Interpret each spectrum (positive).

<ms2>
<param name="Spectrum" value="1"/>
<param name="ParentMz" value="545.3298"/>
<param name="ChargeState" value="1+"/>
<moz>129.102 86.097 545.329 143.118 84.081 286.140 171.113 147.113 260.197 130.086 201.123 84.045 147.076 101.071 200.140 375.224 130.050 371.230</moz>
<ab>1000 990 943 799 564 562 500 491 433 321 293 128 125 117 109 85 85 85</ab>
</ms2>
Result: Tentative composition C24H45N6O8+. tR 180 s.
Annotated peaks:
- 545.329: C24H45N6O8+ precursor
- 375.224: C16H31N4O6+
- 371.230: C17H31N4O5+
- 286.140: C12H20N3O5+
- 260.197: C12H26N3O3+
- 201.123: C9H17N2O3+
- 200.140: C9H18N3O2+
- 171.113: C8H15N2O2+
- 147.113: C6H15N2O2+
- 147.076: C5H11N2O3+
- 143.118: C7H15N2O+
- 130.086: C6H12NO2+
- 130.050: C5H8NO3+
- 129.102: C6H13N2O+
- 101.071: C4H9N2O+
- 86.097: C5H12N+
- 84.081: C5H10N+
- 84.045: C4H6NO+

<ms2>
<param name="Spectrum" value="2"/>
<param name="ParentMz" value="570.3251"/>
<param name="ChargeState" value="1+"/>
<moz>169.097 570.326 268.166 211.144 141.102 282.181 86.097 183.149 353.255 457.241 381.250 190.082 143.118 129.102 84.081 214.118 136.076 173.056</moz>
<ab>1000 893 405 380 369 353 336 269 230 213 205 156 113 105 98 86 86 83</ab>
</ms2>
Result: Low-mass fragments fit 173.056 C6H9N2O4+, 143.118 C7H15N2O+, 141.102 C7H13N2O+, 136.076 C8H10NO+, 129.102 C6H13N2O+, 86.097 C5H12N+, 84.081 C5H10N+. tR 183 s.

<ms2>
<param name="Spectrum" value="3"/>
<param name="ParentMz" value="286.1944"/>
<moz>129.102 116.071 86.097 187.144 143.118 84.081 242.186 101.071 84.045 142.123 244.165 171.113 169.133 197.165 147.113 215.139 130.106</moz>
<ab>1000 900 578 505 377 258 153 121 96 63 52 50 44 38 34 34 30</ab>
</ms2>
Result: Low-mass fragments fit 143.118 C7H15N2O+, 142.123 C8H16NO+, 129.102 C6H13N2O+, 101.071 C4H9N2O+, 86.097 C5H12N+, 84.081 C5H10N+, 84.045 C4H6NO+. tR 184 s.

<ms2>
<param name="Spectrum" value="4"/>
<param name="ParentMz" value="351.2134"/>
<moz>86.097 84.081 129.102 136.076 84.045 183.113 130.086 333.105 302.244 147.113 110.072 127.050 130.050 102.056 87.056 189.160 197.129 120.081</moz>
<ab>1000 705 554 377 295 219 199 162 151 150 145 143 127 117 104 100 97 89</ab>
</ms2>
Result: Low-mass fragments fit 147.113 C6H15N2O2+, 136.076 C8H10NO+, 130.086 C6H12NO2+, 130.050 C5H8NO3+, 129.102 C6H13N2O+, 127.050 C5H7N2O2+, 120.081 C8H10N+, 102.056 C4H8NO2+, 87.056 C3H7N2O+, 86.097 C5H12N+, 84.081 C5H10N+, 84.045 C4H6NO+. Candidate ion formulas, none certain: C16H27N6O3+ (91% of fragment height). tR 186 s.

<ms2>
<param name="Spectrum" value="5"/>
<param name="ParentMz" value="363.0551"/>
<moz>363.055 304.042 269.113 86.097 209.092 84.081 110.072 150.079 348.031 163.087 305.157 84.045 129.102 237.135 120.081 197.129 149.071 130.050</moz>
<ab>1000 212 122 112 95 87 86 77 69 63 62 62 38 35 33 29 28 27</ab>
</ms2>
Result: Low-mass fragments fit 130.050 C5H8NO3+, 129.102 C6H13N2O+, 120.081 C8H10N+, 110.072 C5H8N3+, 86.097 C5H12N+, 84.081 C5H10N+, 84.045 C4H6NO+. tR 190 s.

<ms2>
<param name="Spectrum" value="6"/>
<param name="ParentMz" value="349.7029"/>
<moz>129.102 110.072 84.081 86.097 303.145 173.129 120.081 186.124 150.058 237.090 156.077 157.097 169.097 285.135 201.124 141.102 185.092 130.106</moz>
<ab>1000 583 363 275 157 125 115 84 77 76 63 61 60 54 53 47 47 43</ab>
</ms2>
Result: Low-mass fragments fit 129.102 C6H13N2O+, 120.081 C8H10N+, 86.097 C5H12N+, 84.081 C5H10N+. tR 193 s.

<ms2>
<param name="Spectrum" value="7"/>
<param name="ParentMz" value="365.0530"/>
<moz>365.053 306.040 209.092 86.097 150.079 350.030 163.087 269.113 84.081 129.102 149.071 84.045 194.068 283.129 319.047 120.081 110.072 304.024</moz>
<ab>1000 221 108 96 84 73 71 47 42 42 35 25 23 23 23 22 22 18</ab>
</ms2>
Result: Mass differences fit CH2O2 to 319.047. Low-mass fragments fit 129.102 C6H13N2O+, 120.081 C8H10N+, 86.097 C5H12N+, 84.081 C5H10N+, 84.045 C4H6NO+. Candidate ion formulas, none certain: C16H14ClN2O6+ (78% of fragment height). tR 193 s.

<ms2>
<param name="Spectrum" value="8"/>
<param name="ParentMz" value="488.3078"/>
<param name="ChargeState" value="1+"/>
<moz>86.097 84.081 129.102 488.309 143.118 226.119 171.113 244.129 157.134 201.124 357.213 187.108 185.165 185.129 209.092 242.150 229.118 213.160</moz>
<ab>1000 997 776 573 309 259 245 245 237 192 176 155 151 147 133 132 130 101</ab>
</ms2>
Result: Likely formula C22H41N5O7 ([M+H]+, ion C22H42N5O7+). tR 198 s.
Annotated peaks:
- 488.309: C22H42N5O7+ precursor
- 357.213: C16H29N4O5+
- 244.129: C10H18N3O4+
- 242.150: C11H20N3O3+
- 229.118: C10H17N2O4+
- 226.119: C10H16N3O3+
- 213.160: C11H21N2O2+
- 209.092: C10H13N2O3+
- 201.124: C9H17N2O3+
- 187.108: C8H15N2O3+
- 185.165: C10H21N2O+
- 185.129: C9H17N2O2+
- 171.113: C8H15N2O2+
- 157.134: C8H17N2O+
- 143.118: C7H15N2O+
- 129.102: C6H13N2O+
- 86.097: C5H12N+
- 84.081: C5H10N+

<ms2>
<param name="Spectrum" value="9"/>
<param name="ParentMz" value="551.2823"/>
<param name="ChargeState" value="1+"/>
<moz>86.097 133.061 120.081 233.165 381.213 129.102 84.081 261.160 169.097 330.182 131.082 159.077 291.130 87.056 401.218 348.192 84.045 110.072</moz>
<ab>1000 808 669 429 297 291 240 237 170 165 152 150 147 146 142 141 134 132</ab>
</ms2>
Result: Tentative composition C25H39N6O8+. This spectrum alone may not be enough to confirm it. tR 208 s.
Annotated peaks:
- 381.213: C18H29N4O5+
- 348.192: C18H26N3O4+
- 330.182: C18H24N3O3+
- 291.130: C10H19N4O6+
- 261.160: C15H21N2O2+
- 233.165: C14H21N2O+
- 169.097: C8H13N2O2+
- 159.077: C6H11N2O3+
- 133.061: C4H9N2O3+
- 131.082: C5H11N2O2+
- 129.102: C6H13N2O+
- 120.081: C8H10N+
- 110.072: C5H8N3+
- 87.056: C3H7N2O+
- 86.097: C5H12N+
- 84.081: C5H10N+
- 84.045: C4H6NO+

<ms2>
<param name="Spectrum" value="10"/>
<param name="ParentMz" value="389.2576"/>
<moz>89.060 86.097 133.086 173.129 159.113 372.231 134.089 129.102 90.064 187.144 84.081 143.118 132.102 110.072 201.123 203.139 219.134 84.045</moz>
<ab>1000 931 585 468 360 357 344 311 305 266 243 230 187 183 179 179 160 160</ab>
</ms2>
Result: Mass differences fit NH3 to 372.231. Low-mass fragments fit 143.118 C7H15N2O+, 133.086 C6H13O3+, 132.102 C6H14NO2+, 129.102 C6H13N2O+, 89.060 C4H9O2+, 86.097 C5H12N+, 84.081 C5H10N+, 84.045 C4H6NO+. tR 214 s.

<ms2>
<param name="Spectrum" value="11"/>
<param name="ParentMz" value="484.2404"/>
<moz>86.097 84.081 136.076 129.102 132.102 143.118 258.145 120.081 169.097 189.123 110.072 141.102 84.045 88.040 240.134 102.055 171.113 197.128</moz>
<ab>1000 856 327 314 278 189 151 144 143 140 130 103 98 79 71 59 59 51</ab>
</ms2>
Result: Low-mass fragments fit 171.113 C8H15N2O2+, 143.118 C7H15N2O+, 141.102 C7H13N2O+, 136.076 C8H10NO+, 132.102 C6H14NO2+, 129.102 C6H13N2O+, 120.081 C8H10N+, 102.055 C4H8NO2+, 88.040 C3H6NO2+, 86.097 C5H12N+, 84.081 C5H10N+, 84.045 C4H6NO+. Candidate ion formulas, none certain: C21H34N5O8+ (100% of fragment height). tR 216 s.

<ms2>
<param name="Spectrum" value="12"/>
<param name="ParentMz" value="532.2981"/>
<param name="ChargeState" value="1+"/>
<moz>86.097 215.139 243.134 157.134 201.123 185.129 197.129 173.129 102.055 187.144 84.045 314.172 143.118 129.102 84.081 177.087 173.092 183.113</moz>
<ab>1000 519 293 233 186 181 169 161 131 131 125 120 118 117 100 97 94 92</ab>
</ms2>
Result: Low-mass fragments fit 173.092 C7H13N2O3+, 129.102 C6H13N2O+, 102.055 C4H8NO2+, 86.097 C5H12N+, 84.081 C5H10N+, 84.045 C4H6NO+. Candidate ion formulas, none certain: C23H42N5O9+ (100% of fragment height). tR 218 s.

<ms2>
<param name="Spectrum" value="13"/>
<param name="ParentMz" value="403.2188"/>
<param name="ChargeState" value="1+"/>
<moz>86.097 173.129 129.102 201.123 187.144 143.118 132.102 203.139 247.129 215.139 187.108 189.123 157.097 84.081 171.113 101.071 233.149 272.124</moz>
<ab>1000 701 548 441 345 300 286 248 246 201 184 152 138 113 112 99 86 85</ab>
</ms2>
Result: Likely formula C17H30N4O7 ([M+H]+, ion C17H31N4O7+). tR 220 s.
Annotated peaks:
- 272.124: C11H18N3O5+
- 247.129: C10H19N2O5+
- 233.149: C10H21N2O4+
- 215.139: C10H19N2O3+
- 203.139: C9H19N2O3+
- 201.123: C9H17N2O3+
- 189.123: C8H17N2O3+
- 187.144: C9H19N2O2+
- 187.108: C8H15N2O3+
- 173.129: C8H17N2O2+
- 171.113: C8H15N2O2+
- 157.097: C7H13N2O2+
- 143.118: C7H15N2O+
- 132.102: C6H14NO2+
- 129.102: C6H13N2O+
- 101.071: C4H9N2O+
- 86.097: C5H12N+
- 84.081: C5H10N+

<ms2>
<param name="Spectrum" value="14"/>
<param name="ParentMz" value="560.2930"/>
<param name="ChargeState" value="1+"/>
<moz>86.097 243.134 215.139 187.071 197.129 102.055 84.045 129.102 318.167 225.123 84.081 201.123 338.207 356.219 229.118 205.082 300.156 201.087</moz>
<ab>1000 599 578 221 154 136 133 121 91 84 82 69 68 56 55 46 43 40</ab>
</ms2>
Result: Tentatively CCC(C)C(NC(=O)C(C)NC(=O)C(CC(C)C)NC(=O)C(N)CCC(=O)O)C(=O)NC(CC(=O)O)C(=O)O or a related isomer (C24H41N5O10, [M+H]+). tR 221 s.
Annotated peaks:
- 356.219: C17H30N3O5+
- 338.207: C17H28N3O4+
- 318.167: C13H24N3O6+
- 300.156: C13H22N3O5+
- 243.134: C11H19N2O4+
- 229.118: C10H17N2O4+
- 225.123: C11H17N2O3+
- 215.139: C10H19N2O3+
- 205.082: C7H13N2O5+
- 201.123: C9H17N2O3+
- 197.129: C10H17N2O2+
- 187.071: C7H11N2O4+
- 129.102: C6H13N2O+
- 102.055: C4H8NO2+
- 86.097: C5H12N+
- 84.081: C5H10N+
- 84.045: C4H6NO+

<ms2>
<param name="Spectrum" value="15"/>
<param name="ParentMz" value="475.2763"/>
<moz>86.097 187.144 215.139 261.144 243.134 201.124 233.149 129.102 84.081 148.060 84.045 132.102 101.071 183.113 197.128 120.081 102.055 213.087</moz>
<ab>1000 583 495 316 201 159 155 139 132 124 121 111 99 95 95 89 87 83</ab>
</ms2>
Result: Likely formula C21H38N4O8 ([M+H]+, ion C21H39N4O8+). tR 224 s.
Annotated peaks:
- 261.144: C11H21N2O5+
- 243.134: C11H19N2O4+
- 233.149: C10H21N2O4+
- 215.139: C10H19N2O3+
- 213.087: C9H13N2O4+
- 201.124: C9H17N2O3+
- 197.128: C10H17N2O2+
- 187.144: C9H19N2O2+
- 183.113: C9H15N2O2+
- 148.060: C5H10NO4+
- 132.102: C6H14NO2+
- 129.102: C6H13N2O+
- 120.081: C8H10N+
- 102.055: C4H8NO2+
- 101.071: C4H9N2O+
- 86.097: C5H12N+
- 84.081: C5H10N+
- 84.045: C4H6NO+

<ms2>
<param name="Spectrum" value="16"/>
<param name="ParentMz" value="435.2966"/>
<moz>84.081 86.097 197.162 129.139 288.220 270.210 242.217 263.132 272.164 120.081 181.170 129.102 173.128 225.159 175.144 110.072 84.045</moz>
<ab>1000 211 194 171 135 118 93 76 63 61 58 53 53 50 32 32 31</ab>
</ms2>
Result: Low-mass fragments fit 129.139 C7H17N2+, 129.102 C6H13N2O+, 120.081 C8H10N+, 86.097 C5H12N+, 84.081 C5H10N+. Candidate ion formulas, none certain: C23H39N4O4+ (77% of fragment height). tR 225 s.

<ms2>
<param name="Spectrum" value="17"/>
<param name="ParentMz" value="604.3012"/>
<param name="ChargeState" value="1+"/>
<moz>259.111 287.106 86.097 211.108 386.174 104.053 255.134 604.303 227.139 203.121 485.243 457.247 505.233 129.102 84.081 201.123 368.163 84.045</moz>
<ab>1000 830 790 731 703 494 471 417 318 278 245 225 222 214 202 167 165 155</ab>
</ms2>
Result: Low-mass fragments fit 129.102 C6H13N2O+, 86.097 C5H12N+, 84.081 C5H10N+, 84.045 C4H6NO+. tR 226 s.

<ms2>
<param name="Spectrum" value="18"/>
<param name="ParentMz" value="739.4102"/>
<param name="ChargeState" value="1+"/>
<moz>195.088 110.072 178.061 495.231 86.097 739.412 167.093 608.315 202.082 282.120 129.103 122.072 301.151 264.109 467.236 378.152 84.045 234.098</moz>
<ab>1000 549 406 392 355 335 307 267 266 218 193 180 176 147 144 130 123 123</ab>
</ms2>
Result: Low-mass fragments fit 167.093 C7H11N4O+, 129.103 C6H13N2O+, 122.072 C6H8N3+, 86.097 C5H12N+, 84.045 C4H6NO+. tR 228 s.

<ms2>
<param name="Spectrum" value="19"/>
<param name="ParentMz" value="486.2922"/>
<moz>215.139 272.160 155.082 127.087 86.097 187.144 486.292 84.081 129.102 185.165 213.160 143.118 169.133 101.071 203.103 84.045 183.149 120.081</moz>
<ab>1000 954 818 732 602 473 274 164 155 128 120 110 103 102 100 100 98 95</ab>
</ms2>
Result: Tentative composition C22H40N5O7+. tR 228 s.
Annotated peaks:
- 486.292: C22H40N5O7+ precursor
- 272.160: C12H22N3O4+
- 215.139: C10H19N2O3+
- 213.160: C11H21N2O2+
- 203.103: C8H15N2O4+
- 187.144: C9H19N2O2+
- 185.165: C10H21N2O+
- 183.149: C10H19N2O+
- 169.133: C9H17N2O+
- 155.082: C7H11N2O2+
- 143.118: C7H15N2O+
- 129.102: C6H13N2O+
- 127.087: C6H11N2O+
- 120.081: C8H10N+
- 101.071: C4H9N2O+
- 86.097: C5H12N+
- 84.081: C5H10N+
- 84.045: C4H6NO+

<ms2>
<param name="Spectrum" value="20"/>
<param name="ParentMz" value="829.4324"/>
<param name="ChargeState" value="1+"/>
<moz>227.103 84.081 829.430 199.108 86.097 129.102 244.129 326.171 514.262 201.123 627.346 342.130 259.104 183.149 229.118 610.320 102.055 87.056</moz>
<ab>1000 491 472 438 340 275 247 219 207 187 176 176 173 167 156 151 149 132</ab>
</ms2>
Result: Low-mass fragments fit 129.102 C6H13N2O+, 102.055 C4H8NO2+, 87.056 C3H7N2O+, 86.097 C5H12N+, 84.081 C5H10N+. tR 229 s.

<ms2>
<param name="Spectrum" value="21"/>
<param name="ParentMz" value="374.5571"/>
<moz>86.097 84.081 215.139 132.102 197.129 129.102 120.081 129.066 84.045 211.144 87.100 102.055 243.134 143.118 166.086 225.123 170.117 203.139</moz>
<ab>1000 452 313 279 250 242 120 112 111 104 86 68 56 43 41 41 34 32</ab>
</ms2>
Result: Low-mass fragments fit 132.102 C6H14NO2+, 129.102 C6H13N2O+, 129.066 C5H9N2O2+, 120.081 C8H10N+, 102.055 C4H8NO2+, 86.097 C5H12N+, 84.081 C5H10N+, 84.045 C4H6NO+. tR 230 s.

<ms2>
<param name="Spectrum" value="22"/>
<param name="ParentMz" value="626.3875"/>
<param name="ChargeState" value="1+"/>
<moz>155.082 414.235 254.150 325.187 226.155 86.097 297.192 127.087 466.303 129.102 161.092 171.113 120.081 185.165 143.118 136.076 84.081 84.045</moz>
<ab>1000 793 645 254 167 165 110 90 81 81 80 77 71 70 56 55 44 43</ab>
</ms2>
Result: Tentative composition C29H52N7O8+. tR 241 s.
Annotated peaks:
- 466.303: C23H40N5O5+
- 414.235: C18H32N5O6+
- 254.150: C12H20N3O3+
- 226.155: C11H20N3O2+
- 185.165: C10H21N2O+
- 171.113: C8H15N2O2+
- 161.092: C6H13N2O3+
- 155.082: C7H11N2O2+
- 143.118: C7H15N2O+
- 136.076: C8H10NO+
- 129.102: C6H13N2O+
- 127.087: C6H11N2O+
- 120.081: C8H10N+
- 86.097: C5H12N+
- 84.081: C5H10N+
- 84.045: C4H6NO+

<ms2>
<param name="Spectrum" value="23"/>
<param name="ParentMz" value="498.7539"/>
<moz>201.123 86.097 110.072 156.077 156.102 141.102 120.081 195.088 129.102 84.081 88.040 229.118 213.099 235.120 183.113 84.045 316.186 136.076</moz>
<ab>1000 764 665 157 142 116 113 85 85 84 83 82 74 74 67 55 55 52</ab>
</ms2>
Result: Low-mass fragments fit 156.077 C6H10N3O2+, 136.076 C8H10NO+, 129.102 C6H13N2O+, 120.081 C8H10N+, 88.040 C3H6NO2+, 86.097 C5H12N+, 84.081 C5H10N+, 84.045 C4H6NO+. tR 250 s.

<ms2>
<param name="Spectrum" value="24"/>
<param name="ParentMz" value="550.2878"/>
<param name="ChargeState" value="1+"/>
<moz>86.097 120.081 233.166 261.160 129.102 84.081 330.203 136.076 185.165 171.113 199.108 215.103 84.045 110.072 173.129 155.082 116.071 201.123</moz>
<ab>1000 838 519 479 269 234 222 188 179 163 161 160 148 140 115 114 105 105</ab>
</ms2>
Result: Low-mass fragments fit 173.129 C8H17N2O2+, 136.076 C8H10NO+, 129.102 C6H13N2O+, 120.081 C8H10N+, 116.071 C5H10NO2+, 86.097 C5H12N+, 84.081 C5H10N+, 84.045 C4H6NO+. tR 255 s.

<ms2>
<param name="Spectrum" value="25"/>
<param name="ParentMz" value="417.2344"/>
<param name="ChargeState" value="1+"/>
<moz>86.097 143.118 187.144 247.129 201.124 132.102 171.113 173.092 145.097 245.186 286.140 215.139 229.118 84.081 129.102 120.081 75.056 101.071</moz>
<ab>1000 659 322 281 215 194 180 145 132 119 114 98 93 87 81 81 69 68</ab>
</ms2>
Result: Likely formula C18H32N4O7 ([M+H]+, ion C18H33N4O7+). tR 258 s.
Annotated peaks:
- 286.140: C12H20N3O5+
- 247.129: C10H19N2O5+
- 245.186: C12H25N2O3+
- 229.118: C10H17N2O4+
- 215.139: C10H19N2O3+
- 201.124: C9H17N2O3+
- 187.144: C9H19N2O2+
- 173.092: C7H13N2O3+
- 171.113: C8H15N2O2+
- 145.097: C6H13N2O2+
- 143.118: C7H15N2O+
- 132.102: C6H14NO2+
- 129.102: C6H13N2O+
- 120.081: C8H10N+
- 101.071: C4H9N2O+
- 86.097: C5H12N+
- 84.081: C5H10N+
- 75.056: C2H7N2O+

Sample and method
Study organism: Lingulodinium
Instrument: Q Exactive
This injection: setting: coastal pier, red tide bloom; material: seawater dissolved organic matter (PPL extracted); method: positive mode
Project: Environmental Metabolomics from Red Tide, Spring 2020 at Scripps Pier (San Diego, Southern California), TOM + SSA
